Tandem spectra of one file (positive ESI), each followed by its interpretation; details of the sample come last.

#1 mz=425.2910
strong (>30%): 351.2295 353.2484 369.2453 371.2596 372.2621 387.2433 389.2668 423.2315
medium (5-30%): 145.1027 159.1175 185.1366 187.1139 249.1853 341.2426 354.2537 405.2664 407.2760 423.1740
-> Ion formula C24H41O6+; adduct and structure open. This scan alone may not settle the call. Retention time: 4.5 min.

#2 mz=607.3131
strong (>30%): 180.1014 303.1695 [C17H23N2O3+]
medium (5-30%): 86.0992 164.0676 [C4H10N3O4+] 181.1081 304.1729 305.1808 345.1389 482.2240 607.3124 [precursor]
weak (<5%): 179.0949 182.0855 263.1339 267.1734 346.1619 510.1986 564.2189 605.3000
-> C33H43N4O7+; most likely C33H42N4O7 as [M+H]+. No structure assigned. Likely class: Tetrapyrroles and derivatives. Retention time: 4.6 min.

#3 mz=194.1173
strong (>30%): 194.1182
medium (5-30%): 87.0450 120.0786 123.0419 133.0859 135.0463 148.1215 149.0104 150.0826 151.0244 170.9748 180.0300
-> Ion formula C11H16NO2+; adduct and structure open. This scan alone may not settle the call. Retention time: 4.6 min.

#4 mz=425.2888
strong (>30%): 353.2448 371.2585 [C24H35O3+ loss of 3 H2O] 389.2678 [C24H37O4+ loss of 2 H2O]
medium (5-30%): 131.0868 [C10H11+] 145.1020 [C11H13+] 177.1259 197.1330 [C15H17+] 231.1748 [C16H23O+] 317.2268 335.2338 336.2364 351.2282 354.2518 369.2397 372.2596 387.2561 390.2750 407.2729
-> C24H41O6+; most likely C24H40O6 as [M+H]+. No structure assigned. Likely class: Steroids and steroid derivatives. This scan alone may not settle the call. Retention time: 4.6 min.
Structure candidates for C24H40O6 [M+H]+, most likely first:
- CC(CCC(=O)O)C1CCC2C3C(O)C(O)C4CC(O)CCC4(C)C3CC(O)C12C (0.11)
- CC(CCC(=O)O)C1CCC2C3C(O)CC4(O)CC(O)CCC4(C)C3CC(O)C12C (0.06)
- CC(CCC(=O)O)C1CCC2C3C(O)C(O)C4CCC(O)CC4(C)C3CC(O)C12C (0.05)
- CC(CCC(=O)O)C1CCC2C3C(O)C(O)C4CC(O)C(O)CC4(C)C3CCC12C (0.05)
- something else (0.73)

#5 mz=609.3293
strong (>30%): 180.1017 [C10H14NO2+] 303.1689
medium (5-30%): 124.0763 [C7H10NO+] 164.0701 181.1050 287.1389 [C16H19N2O3+] 304.1733 305.1801 482.2245 484.2430 [C26H34N3O6+] 607.3148 609.3285 [precursor]
weak (<5%): 138.0900 182.0806 347.1603 472.2552 606.3219 607.2286
-> C33H45N4O7+; most likely C33H44N4O7 as [M+H]+. No structure assigned. Likely class: Tetrapyrroles and derivatives. Retention time: 4.6 min.
Structure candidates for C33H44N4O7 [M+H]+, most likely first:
- CCC1=C(C)C(Cc2[nH]c(Cc3[nH]c(CC4NC(=O)C(C)=C4CCO)c(C)c3CCC(=O)O)c(CCC(=O)O)c2C)NC1=O (0.30)
- CC=C1C(=O)NC(Cc2[nH]c(Cc3[nH]c(=CC4NC(=O)C(C)C4CC)c(=CO)c3CCC(=O)O)c(CCC(=O)O)c2C)C1C (0.04)
- CCC1C(=O)NC(Cc2[nH]c(Cc3[nH]c(C=C4NC(=O)C(C)C4CC)c(C)c3CCC(=O)O)c(CCC(=O)O)c2C)C1=CO (0.04)
- something else (0.62)

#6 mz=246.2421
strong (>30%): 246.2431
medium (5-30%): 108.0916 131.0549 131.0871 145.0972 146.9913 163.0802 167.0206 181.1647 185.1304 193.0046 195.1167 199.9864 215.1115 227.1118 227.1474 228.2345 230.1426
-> Tentative composition C14H32NO2+. This scan alone may not settle the call. Retention time: 4.6 min.

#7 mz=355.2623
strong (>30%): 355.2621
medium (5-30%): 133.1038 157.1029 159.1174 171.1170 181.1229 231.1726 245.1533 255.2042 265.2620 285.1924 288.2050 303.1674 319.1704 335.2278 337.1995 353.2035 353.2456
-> Tentative composition C24H35O2+. Retention time: 4.6 min.

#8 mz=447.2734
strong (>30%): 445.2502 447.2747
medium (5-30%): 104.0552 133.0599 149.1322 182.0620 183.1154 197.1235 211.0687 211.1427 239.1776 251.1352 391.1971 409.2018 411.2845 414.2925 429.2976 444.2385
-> Tentative composition C24H40NaO6+. This scan alone may not settle the call. Retention time: 4.6 min.

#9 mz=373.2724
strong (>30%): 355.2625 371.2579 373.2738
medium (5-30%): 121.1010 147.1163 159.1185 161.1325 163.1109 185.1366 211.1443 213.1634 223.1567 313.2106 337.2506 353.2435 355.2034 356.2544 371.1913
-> Tentative composition C24H37O3+. Retention time: 4.6 min.

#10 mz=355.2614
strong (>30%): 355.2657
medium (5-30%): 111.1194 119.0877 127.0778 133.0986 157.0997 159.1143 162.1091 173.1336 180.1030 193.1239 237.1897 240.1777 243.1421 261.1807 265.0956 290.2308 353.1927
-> Tentative composition C24H35O2+. This scan alone may not settle the call. Retention time: 4.6 min.

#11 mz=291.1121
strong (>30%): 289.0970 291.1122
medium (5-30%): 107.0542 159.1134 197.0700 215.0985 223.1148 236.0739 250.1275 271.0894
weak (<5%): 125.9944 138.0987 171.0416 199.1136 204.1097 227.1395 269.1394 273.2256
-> Tentative composition C18H15N2O2+. Retention time: 4.7 min.

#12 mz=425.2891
strong (>30%): 353.2441 371.2572 [C24H35O3+ loss of 3 H2O] 372.2567 389.2687 [C24H37O4+ loss of 2 H2O]
medium (5-30%): 119.0866 [C9H11+] 133.1042 173.1313 175.1105 184.1326 215.1722 335.2295 354.2437 369.2374 373.2736 406.2590 407.2796 [C24H39O5+ loss of H2O] 423.2190 423.2472
-> C24H41O6+; most likely C24H40O6 as [M+H]+. No structure assigned. Likely class: Steroids and steroid derivatives. Retention time: 4.7 min.
Structure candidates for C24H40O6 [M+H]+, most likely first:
- CC(CCC(=O)O)C1CCC2C3C(O)C(O)C4CC(O)CCC4(C)C3CC(O)C12C (0.10)
- CC(CCC(=O)O)C1CCC2C3C(O)C(O)C4CC(O)C(O)CC4(C)C3CCC12C (0.05)
- something else (0.85)

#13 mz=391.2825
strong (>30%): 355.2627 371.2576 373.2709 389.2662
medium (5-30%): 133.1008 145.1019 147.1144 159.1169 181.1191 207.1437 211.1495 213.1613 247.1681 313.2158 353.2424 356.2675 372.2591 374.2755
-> Ion formula C24H39O4+; adduct and structure open. This scan alone may not settle the call. Retention time: 4.7 min.

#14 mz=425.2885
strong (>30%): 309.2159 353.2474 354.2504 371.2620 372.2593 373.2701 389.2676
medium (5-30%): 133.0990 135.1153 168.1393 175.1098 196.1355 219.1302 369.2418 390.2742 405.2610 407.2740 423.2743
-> Ion formula C24H41O6+; adduct and structure open. Retention time: 4.7 min.

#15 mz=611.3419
strong (>30%): 180.1017 [C10H14NO2+] 303.1701 [C17H23N2O3+]
medium (5-30%): 181.1046 304.1732 305.1836 [C12H25N4O5+] 484.2376 486.2560 609.3289 611.3411 [precursor]
weak (<5%): 121.0877 124.0748 159.1158 223.0669 230.1143 244.1813 257.0953 317.1486 456.2719
-> C33H47N4O7+; most likely C33H46N4O7 as [M+H]+. No structure assigned. Likely class: Tetrapyrroles and derivatives. Retention time: 4.7 min.

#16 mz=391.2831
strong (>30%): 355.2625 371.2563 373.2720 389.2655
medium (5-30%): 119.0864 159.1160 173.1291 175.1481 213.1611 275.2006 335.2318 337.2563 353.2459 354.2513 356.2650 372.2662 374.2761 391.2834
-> Ion formula C24H39O4+; adduct and structure open. This scan alone may not settle the call. Retention time: 4.7 min.

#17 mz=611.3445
strong (>30%): 180.1012 [C8H12N4O+•]
medium (5-30%): 181.1052 303.1689 305.1849 609.3209 609.3488 611.3427 [precursor]
weak (<5%): 124.0738 162.0909 164.0724 170.0935 287.1422 306.1879 447.2548 469.1983 473.2926 587.2552 608.2990
-> C33H47N4O7+; most likely C33H46N4O7 as [M+H]+. No structure assigned. Likely class: Tetrapyrroles and derivatives. Retention time: 4.7 min.

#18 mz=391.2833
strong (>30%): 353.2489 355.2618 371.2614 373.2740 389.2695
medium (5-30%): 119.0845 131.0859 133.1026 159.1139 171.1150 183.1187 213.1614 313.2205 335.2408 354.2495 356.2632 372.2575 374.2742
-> Ion formula C24H39O4+; adduct and structure open. This scan alone may not settle the call. Retention time: 4.7 min.

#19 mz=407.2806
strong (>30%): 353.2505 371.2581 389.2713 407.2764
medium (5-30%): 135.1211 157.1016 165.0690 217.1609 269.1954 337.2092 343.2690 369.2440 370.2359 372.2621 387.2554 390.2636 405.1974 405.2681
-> Precursor loses H2O to 389.2713, 3 H2O to 353.2505. Low-mass fragments fit 157.1016 C12H13+. No formula scored well. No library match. Retention time: 4.7 min.

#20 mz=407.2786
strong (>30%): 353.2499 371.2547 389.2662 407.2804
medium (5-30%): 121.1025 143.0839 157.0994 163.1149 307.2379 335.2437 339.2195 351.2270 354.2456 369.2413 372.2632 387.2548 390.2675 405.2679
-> Ion formula C24H39O5+; adduct and structure open. Retention time: 4.7 min.

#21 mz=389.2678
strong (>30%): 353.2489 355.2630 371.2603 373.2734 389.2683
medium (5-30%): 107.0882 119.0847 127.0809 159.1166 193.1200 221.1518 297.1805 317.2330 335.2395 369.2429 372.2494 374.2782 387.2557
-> Ion formula C24H37O4+; adduct and structure open. Retention time: 4.7 min.

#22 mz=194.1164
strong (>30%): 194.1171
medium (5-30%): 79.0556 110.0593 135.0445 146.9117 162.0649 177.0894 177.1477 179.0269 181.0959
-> Tentative composition C11H16NO2+. Retention time: 4.7 min.

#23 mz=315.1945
strong (>30%): 269.1901 [C19H25O+ loss of CH2O2] 315.1953 [precursor]
medium (5-30%): 157.0998 175.1157 179.0823 181.1008 [C14H13+] 195.1172 [C15H15+] 216.1462 223.1191 223.1448 251.1802 [C19H23+ loss of CH2O2 + H2O] 252.1823 267.1749 [C19H23O+ loss of CH4O2] 270.1942 279.1693 297.1848 [C20H25O2+ loss of H2O]
weak (<5%): 155.0874 167.0868 [C13H11+]
-> C20H27O3+; most likely C20H26O3 as [M+H]+. No structure assigned. Likely class: Prenol lipids. Retention time: 4.7 min.

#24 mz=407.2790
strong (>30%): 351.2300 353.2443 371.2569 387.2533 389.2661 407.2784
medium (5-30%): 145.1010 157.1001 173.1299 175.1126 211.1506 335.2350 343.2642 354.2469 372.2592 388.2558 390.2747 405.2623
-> Ion formula C24H39O5+; adduct and structure open. This scan alone may not settle the call. Retention time: 4.7 min.

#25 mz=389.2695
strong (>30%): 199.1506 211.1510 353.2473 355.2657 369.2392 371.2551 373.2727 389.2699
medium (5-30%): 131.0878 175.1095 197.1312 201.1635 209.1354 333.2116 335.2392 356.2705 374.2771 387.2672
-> Tentative composition C24H37O4+. Retention time: 4.7 min.

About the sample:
Organism or sample type: Mus musculus
Acquired on: maXis
Study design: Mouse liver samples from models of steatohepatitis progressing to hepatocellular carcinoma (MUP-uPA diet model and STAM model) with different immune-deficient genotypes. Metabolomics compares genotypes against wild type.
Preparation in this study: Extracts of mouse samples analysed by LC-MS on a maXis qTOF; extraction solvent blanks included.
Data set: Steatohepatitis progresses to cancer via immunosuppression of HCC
Keywords: HCC, NAFLD, NASH
Repository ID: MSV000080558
